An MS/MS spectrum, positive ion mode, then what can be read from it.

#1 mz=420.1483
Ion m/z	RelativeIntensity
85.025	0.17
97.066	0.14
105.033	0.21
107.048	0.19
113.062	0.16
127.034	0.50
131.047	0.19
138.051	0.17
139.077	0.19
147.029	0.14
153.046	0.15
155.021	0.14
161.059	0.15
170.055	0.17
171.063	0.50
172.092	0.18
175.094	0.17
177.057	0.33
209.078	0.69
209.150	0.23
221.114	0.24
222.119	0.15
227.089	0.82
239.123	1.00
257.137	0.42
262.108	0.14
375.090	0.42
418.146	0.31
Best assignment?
Tentative composition C17H26NO11+. This scan alone may not settle the call. It comes off at 1.6 min.

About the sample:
Organism: Citrus sinensis
MS platform: maXis 4G
Preparation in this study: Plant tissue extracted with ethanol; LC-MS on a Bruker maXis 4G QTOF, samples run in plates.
Material: Budwood
Hlb disease rating: 3
Strain: Temple
Genotype: rootstock: Cleopatra Mandarin
Study: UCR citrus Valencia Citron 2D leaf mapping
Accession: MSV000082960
